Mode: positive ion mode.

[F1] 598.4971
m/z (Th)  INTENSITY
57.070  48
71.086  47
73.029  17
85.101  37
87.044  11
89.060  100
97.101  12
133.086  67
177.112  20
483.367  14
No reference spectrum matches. No confident formula. Small ions: 97.101 C7H13+, 89.060 C4H9O2+, 87.044 C4H7O2+, 85.101 C6H13+, 73.029 C3H5O2+, 71.086 C5H11+, 57.070 C4H9+. Commonly read as 89.060 (polyethylene glycol unit), though other structures fit. tR 4.9 min.

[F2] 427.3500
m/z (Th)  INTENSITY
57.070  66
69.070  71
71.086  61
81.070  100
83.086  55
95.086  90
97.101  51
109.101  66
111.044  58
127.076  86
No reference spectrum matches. Formula candidates: C24H47N2O4+ (score 0.23, explains 100%). Small ions: 109.101 C8H13+, 97.101 C7H13+, 95.086 C7H11+, 83.086 C6H11+, 81.070 C6H9+, 71.086 C5H11+, 69.070 C5H9+, 57.070 C4H9+. tR 4.9 min.

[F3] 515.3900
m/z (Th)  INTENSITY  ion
57.070  15  C4H9+
81.070  19  C6H9+
95.049  29  C6H7O+
95.086  20  C7H11+
99.044  17  C5H7O2+
109.065  16  C7H9O+
109.101  13  C8H13+
183.102  23  C10H15O3+
207.102  22
515.397  100  precursor
[M+Na]+ of C27H56O7; a weak lead is CCCCCCCCCCCCCCCOCCOCCOCCOCCOCCOCCO or something close to it. Class: Organooxygen compounds. Another ion of the same compound would help confirm this. tR 4.9 min.

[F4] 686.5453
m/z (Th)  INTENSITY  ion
57.070  46  C4H9+
71.086  48  C5H11+
73.029  43  C3H5O2+
85.101  30  C6H13+
87.044  13  C4H7O2+
89.060  100  C4H9O2+
95.086  9  C7H11+
133.086  55  C6H13O3+
177.113  16  C8H17O4+
227.128  10  C12H19O4+
[M+NH4]+ of C35H72O11; a weak lead is CCCCCCCCCCCCCCCOCCOCCOCCOCCOCCOCCOCCOCCOCCOCCO or something close to it. Class: Organooxygen compounds. tR 4.9 min.
Chance of each structure for C35H72O11 [M+NH4]+: 40% CCCCCCCCCCCCCCCOCCOCCOCCOCCOCCOCCOCCOCCOCCOCCO; 60% other

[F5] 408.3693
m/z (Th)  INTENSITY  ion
57.070  30  C4H9+
71.086  37  C5H11+
85.101  24  C6H13+
89.060  100
107.070  8  C4H11O3+
133.086  42
177.112  10
195.123  49  C8H19O5+
391.342  26  C22H47O5+ (NH3 lost)
392.346  7
[M+NH4]+ of C22H46O5; a weak lead is 2-[2-[2-(2-tetradecoxyethoxy)ethoxy]ethoxy]ethanol, CCCCCCCCCCCCCCOCCOCCOCCOCCO or something close to it. Class: Organooxygen compounds. tR 4.9 min.
Chance of each structure for C22H46O5 [M+NH4]+: 69% 2-[2-[2-(2-tetradecoxyethoxy)ethoxy]ethoxy]ethanol, CCCCCCCCCCCCCCOCCOCCOCCOCCO; 31% other

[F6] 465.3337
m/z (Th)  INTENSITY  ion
57.070  30  C4H9+
71.086  32  C5H11+
73.029  5  C3H5O2+
85.101  27  C6H13+
89.060  49
133.086  34
177.112  6
239.149  22
449.385  11
465.333  100  precursor
Best ion formula, uncertain: C29H46NaO3+. Another ion of the same compound would help confirm this. tR 4.9 min.

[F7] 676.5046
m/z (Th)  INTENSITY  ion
57.070  33  C4H9+
71.086  30  C5H11+
85.101  21  C6H13+
87.044  16  C4H7O2+
89.060  100
121.065  18  C8H9O+
133.086  64
177.113  15
289.253  16  C20H33O+
333.280  17  C22H37O2+
Likely formula C36H66O10 ([M+NH4]+, ion C36H70NO10+). A better scan would help confirm this. tR 4.9 min.
Chance of each structure for C36H66O10 [M+NH4]+: 23% CCCCCCCCCCCCc1ccc(OCCOCCOCCOCCOCCOCCOCCOCCOCCO)cc1; 77% other

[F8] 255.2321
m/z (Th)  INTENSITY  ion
57.070  29  C4H9+
69.070  24  C5H9+
71.086  20  C5H11+
81.070  20  C6H9+
83.086  23  C6H11+
87.044  72  C4H7O2+
95.086  18  C7H11+
97.101  22  C7H13+
172.097  100
219.211  18  C16H27+ (2 H2O lost)
The ion is C16H31O2+. tR 4.9 min.

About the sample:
Organism or sample type: Homo sapiens
Acquired on: Q Exactive
Study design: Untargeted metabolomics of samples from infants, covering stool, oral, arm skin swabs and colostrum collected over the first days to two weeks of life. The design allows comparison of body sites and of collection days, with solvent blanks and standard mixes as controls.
Material: arm skin swab
Method: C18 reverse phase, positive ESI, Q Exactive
Time: day 3
Extract: ethanol-water (9:1)
Accession: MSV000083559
